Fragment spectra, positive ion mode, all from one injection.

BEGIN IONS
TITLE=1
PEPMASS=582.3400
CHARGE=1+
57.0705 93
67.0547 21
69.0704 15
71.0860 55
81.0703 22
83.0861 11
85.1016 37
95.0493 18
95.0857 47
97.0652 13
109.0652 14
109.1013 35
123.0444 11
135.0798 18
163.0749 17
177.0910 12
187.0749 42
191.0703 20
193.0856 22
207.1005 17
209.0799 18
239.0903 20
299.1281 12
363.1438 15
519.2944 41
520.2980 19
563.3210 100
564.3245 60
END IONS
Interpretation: Small ions: 123.0444 C7H7O2+, 109.1013 C8H13+, 109.0652 C7H9O+, 97.0652 C6H9O+, 95.0857 C7H11+, 95.0493 C6H7O+, 85.1016 C6H13+, 83.0861 C6H11+, 81.0703 C6H9+, 71.0860 C5H11+, 69.0704 C5H9+, 67.0547 C5H7+, 57.0705 C4H9+. Retention 6.0 min.

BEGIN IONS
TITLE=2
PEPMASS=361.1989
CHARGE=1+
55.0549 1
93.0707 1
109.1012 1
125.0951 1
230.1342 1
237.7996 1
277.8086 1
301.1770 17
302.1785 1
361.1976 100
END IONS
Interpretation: Small ions: 109.1012 C8H13+. Retention 5.7 min.

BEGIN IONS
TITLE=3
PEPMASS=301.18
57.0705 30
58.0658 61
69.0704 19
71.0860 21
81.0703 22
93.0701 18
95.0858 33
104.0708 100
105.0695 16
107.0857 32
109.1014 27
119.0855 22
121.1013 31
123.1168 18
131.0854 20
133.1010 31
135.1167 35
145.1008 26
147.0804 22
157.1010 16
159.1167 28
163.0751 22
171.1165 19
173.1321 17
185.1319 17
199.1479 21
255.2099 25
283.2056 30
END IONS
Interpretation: Small ions: 173.1321 C13H17+, 171.1165 C13H15+, 157.1010 C12H13+, 135.1167 C10H15+, 131.0854 C10H11+, 123.1168 C9H15+, 119.0855 C9H11+, 109.1014 C8H13+, 107.0857 C8H11+, 105.0695 C8H9+, 95.0858 C7H11+, 93.0701 C7H9+, 81.0703 C6H9+, 71.0860 C5H11+, 69.0704 C5H9+, 58.0658 C3H8N+, 57.0705 C4H9+. Retention 5.3 min.

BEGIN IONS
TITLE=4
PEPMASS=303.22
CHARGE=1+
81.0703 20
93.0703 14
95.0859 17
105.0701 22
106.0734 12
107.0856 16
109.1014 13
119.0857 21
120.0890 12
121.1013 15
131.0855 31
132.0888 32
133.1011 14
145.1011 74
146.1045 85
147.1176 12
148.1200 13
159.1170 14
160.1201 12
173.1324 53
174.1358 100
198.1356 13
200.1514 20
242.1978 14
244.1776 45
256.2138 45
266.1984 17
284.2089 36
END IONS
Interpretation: Small ions: 109.1014 C8H13+, 95.0859 C7H11+, 93.0703 C7H9+, 81.0703 C6H9+. Retention 6.0 min.

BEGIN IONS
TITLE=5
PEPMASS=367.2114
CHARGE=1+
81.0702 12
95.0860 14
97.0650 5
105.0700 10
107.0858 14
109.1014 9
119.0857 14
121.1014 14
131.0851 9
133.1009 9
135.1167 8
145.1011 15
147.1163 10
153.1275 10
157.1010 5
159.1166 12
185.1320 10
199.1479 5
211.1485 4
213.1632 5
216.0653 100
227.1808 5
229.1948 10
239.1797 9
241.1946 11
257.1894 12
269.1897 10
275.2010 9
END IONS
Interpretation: Small ions: 157.1010 C12H13+, 153.1275 C10H17O+, 147.1163 C11H15+, 135.1167 C10H15+, 131.0851 C10H11+, 119.0857 C9H11+, 109.1014 C8H13+, 107.0858 C8H11+, 105.0700 C8H9+, 95.0860 C7H11+, 81.0702 C6H9+. Retention 6.0 min.

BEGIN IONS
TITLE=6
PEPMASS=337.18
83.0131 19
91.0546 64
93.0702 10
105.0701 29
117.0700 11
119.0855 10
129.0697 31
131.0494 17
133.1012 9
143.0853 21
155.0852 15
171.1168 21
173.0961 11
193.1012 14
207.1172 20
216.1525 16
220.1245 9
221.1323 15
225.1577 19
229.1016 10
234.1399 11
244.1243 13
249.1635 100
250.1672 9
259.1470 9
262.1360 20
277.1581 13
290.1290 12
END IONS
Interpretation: Small ions: 171.1168 C13H15+, 155.0852 C12H11+, 143.0853 C11H11+, 129.0697 C10H9+, 119.0855 C9H11+, 117.0700 C9H9+, 105.0701 C8H9+, 93.0702 C7H9+, 91.0546 C7H7+, 83.0131 C4H3O2+. Possible markers: 91.0546 (benzyl or tropylium). Retention 5.9 min.

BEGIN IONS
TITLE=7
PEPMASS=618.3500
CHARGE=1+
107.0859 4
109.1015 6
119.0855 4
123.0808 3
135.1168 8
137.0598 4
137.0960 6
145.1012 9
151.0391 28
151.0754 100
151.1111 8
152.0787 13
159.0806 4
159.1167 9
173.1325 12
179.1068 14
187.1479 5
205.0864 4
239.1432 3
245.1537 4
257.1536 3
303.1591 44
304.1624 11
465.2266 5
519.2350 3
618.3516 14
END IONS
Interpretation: Small ions: 173.1325 C13H17+, 137.0960 C9H13O+, 135.1168 C10H15+, 109.1015 C8H13+. Retention 6.2 min.

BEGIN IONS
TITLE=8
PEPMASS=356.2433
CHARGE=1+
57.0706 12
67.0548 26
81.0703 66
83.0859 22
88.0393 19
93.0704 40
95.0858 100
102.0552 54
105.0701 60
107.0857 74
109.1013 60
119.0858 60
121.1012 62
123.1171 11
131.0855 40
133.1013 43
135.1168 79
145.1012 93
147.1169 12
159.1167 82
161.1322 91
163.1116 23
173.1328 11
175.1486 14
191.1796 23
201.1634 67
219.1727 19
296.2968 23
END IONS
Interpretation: Small ions: 163.1116 C11H15O+, 161.1322 C12H17+, 147.1169 C11H15+, 135.1168 C10H15+, 131.0855 C10H11+, 123.1171 C9H15+, 119.0858 C9H11+, 109.1013 C8H13+, 107.0857 C8H11+, 105.0701 C8H9+, 102.0552 C4H8NO2+, 95.0858 C7H11+, 93.0704 C7H9+, 88.0393 C3H6NO2+, 83.0859 C6H11+, 81.0703 C6H9+, 67.0548 C5H7+. Retention 5.7 min.

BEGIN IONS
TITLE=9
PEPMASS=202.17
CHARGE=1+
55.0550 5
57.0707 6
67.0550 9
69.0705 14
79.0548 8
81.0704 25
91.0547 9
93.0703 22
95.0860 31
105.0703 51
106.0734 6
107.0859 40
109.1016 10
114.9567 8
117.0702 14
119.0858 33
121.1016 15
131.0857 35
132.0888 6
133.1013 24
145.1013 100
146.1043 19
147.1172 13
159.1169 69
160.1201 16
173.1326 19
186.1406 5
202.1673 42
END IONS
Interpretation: Small ions: 173.1326 C13H17+, 147.1172 C11H15+, 131.0857 C10H11+. Retention 6.2 min.

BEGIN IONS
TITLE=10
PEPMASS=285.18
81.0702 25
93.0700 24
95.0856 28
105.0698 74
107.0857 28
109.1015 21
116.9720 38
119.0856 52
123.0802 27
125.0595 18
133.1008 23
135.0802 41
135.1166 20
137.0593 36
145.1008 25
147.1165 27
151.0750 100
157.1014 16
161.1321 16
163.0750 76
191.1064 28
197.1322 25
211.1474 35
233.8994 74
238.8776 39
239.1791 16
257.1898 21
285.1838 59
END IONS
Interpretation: Small ions: 147.1165 C11H15+, 135.1166 C10H15+, 135.0802 C9H11O+, 125.0595 C7H9O2+, 123.0802 C8H11O+, 119.0856 C9H11+, 109.1015 C8H13+, 107.0857 C8H11+, 105.0698 C8H9+, 95.0856 C7H11+, 93.0700 C7H9+, 81.0702 C6H9+. Retention 5.9 min.

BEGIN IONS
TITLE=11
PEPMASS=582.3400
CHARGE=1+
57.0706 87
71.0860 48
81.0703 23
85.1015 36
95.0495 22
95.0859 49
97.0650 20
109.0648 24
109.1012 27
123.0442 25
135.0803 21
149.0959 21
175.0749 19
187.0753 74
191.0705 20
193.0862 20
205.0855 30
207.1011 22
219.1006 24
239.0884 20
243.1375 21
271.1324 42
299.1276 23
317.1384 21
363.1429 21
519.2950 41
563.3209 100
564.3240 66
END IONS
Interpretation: Small ions: 149.0959 C10H13O+, 135.0803 C9H11O+, 123.0442 C7H7O2+, 109.1012 C8H13+, 109.0648 C7H9O+, 97.0650 C6H9O+, 95.0859 C7H11+, 95.0495 C6H7O+, 85.1015 C6H13+, 81.0703 C6H9+, 71.0860 C5H11+. Retention 5.7 min.

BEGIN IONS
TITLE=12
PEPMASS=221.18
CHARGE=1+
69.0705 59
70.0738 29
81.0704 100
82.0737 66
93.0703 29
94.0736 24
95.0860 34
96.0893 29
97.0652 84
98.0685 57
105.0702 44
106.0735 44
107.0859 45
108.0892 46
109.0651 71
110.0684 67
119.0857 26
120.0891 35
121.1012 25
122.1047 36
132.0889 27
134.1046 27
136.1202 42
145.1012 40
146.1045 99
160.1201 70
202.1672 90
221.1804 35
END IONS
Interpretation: Unknown. Retention 6.2 min.

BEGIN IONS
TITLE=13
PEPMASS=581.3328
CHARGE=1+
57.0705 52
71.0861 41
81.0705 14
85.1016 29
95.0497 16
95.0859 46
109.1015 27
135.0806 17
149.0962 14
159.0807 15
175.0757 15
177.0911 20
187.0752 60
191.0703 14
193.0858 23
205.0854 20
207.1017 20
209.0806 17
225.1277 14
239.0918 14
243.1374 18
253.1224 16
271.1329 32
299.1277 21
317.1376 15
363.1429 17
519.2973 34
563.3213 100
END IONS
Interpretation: Small ions: 149.0962 C10H13O+, 135.0806 C9H11O+, 109.1015 C8H13+, 95.0859 C7H11+, 95.0497 C6H7O+, 85.1016 C6H13+, 81.0705 C6H9+, 71.0861 C5H11+. Retention 5.7 min.

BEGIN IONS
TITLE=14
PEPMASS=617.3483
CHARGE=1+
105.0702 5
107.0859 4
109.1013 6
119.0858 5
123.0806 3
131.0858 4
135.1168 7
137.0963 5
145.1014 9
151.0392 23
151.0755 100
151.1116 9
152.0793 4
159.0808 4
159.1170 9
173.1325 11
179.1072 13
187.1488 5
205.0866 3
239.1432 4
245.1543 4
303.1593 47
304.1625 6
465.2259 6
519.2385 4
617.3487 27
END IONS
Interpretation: Small ions: 173.1325 C13H17+, 151.1116 C10H15O+, 135.1168 C10H15+, 119.0858 C9H11+, 109.1013 C8H13+, 105.0702 C8H9+. Retention 6.2 min.

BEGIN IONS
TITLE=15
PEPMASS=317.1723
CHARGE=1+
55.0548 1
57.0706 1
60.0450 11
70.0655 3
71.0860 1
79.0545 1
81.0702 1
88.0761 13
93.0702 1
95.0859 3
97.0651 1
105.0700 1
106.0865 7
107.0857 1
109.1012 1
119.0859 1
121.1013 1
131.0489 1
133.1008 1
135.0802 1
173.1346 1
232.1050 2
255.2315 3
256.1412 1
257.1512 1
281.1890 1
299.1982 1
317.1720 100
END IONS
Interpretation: Small ions: 135.0802 C9H11O+, 119.0859 C9H11+, 109.1012 C8H13+, 107.0857 C8H11+, 106.0865 C4H12NO2+, 105.0700 C8H9+, 97.0651 C6H9O+, 95.0859 C7H11+, 93.0702 C7H9+, 88.0761 C4H10NO+, 81.0702 C6H9+, 79.0545 C6H7+, 71.0860 C5H11+, 70.0655 C4H8N+, 60.0450 C2H6NO+, 55.0548 C4H7+. Possible markers: 70.0655 (proline immonium). Retention 5.3 min.

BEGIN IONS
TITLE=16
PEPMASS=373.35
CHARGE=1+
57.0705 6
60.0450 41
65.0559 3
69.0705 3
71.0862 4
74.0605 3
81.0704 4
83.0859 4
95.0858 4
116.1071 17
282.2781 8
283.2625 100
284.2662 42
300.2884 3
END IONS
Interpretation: C22H46NO3+; most likely C22H45NO3 as [M+H]+. No structure assigned. What was isolated is the M+1 isotope of that ion. Estimated probability 0.81. Retention 6.1 min.

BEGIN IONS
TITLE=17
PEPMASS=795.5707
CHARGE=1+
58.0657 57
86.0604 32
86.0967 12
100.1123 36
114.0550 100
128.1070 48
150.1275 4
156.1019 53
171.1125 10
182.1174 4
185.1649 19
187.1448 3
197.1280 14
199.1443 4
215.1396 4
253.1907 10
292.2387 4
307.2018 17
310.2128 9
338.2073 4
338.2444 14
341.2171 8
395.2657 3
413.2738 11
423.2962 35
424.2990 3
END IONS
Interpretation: Small ions: 156.1019 C8H14NO2+, 128.1070 C7H14NO+, 114.0550 C5H8NO2+, 100.1123 C6H14N+, 86.0967 C5H12N+, 86.0604 C4H8NO+, 58.0657 C3H8N+. Retention 5.5 min.

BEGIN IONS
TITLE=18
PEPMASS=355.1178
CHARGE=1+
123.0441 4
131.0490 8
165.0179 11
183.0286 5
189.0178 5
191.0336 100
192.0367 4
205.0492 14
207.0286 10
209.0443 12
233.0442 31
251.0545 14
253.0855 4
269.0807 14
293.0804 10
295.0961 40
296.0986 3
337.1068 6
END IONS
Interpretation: Reads as metal adduct ion. Estimated probability 0.51. Retention 5.5 min.

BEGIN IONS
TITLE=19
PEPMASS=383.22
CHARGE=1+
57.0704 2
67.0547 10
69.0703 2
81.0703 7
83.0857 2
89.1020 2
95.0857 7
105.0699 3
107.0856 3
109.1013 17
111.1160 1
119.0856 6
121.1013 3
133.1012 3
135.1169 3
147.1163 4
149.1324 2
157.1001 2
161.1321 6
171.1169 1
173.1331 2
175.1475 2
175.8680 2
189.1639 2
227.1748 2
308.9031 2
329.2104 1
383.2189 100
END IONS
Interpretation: Small ions: 173.1331 C13H17+, 171.1169 C13H15+, 161.1321 C12H17+, 149.1324 C11H17+, 135.1169 C10H15+, 119.0856 C9H11+, 109.1013 C8H13+, 107.0856 C8H11+, 105.0699 C8H9+, 95.0857 C7H11+, 83.0857 C6H11+, 81.0703 C6H9+, 69.0703 C5H9+, 67.0547 C5H7+, 57.0704 C4H9+. Retention 6.2 min.

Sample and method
Species: Euphorbiaceae
Instrument: Q-Exactive Plus
Preparation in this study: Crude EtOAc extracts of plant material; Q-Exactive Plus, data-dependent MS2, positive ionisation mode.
Method: Q-Exactive Plus, ddMS2, positive mode
Extract: ethyl acetate
Material: plant crude extract
Setting: New Caledonia
Study: New Caledonian Euphorbiaceae part1
